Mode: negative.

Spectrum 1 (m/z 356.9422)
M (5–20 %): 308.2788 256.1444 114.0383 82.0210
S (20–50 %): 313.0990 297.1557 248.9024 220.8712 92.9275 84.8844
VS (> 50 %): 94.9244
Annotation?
Reads as inorganic or metal-containing ion. This scan alone may not settle the call. (p = 0.78). RT 19.7 min. Collision energy 25.

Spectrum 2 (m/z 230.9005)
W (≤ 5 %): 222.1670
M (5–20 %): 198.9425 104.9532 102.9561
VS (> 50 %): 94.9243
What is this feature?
Reads as inorganic or metal-containing ion. (p = 0.80). RT 19.7 min. Collision energy 25.

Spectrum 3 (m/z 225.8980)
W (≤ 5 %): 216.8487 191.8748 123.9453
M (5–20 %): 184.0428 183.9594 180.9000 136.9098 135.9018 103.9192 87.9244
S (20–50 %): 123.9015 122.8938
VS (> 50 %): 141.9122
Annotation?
Reads as inorganic or metal-containing ion. (p = 0.80). RT 19.7 min. Collision energy 25.

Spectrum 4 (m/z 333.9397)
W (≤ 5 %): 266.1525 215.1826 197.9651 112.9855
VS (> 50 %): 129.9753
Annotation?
Reads as inorganic or metal-containing ion. This scan alone may not settle the call. (p = 0.78). RT 19.8 min. Collision energy 25.

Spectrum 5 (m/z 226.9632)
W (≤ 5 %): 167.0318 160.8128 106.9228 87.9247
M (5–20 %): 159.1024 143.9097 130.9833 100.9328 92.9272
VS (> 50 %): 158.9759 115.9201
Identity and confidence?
Reads as inorganic or metal-containing ion. (p = 0.80). RT 19.8 min. Collision energy 25.

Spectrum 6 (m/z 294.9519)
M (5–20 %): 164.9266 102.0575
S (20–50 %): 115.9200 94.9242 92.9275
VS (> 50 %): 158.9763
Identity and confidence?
Reads as inorganic or metal-containing ion. (p = 0.80). RT 19.8 min. Collision energy 25.

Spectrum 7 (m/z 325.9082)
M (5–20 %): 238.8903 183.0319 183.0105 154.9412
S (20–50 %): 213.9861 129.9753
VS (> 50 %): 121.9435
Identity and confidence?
Reads as inorganic or metal-containing ion. (p = 0.65) The spectrum may be mixed. RT 19.9 min. Collision energy 25.

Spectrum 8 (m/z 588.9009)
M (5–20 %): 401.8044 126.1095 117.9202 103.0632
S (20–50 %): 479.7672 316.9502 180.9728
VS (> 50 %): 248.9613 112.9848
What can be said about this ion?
Reads as inorganic or metal-containing ion. (p = 0.80). RT 19.9 min. Collision energy 25.

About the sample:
Organism: Homo sapiens
Instrument: ABI Sciex 6600 TripleTOF
Strain: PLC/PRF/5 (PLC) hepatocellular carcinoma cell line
Material: Cultured cells
Genotype: wild type
This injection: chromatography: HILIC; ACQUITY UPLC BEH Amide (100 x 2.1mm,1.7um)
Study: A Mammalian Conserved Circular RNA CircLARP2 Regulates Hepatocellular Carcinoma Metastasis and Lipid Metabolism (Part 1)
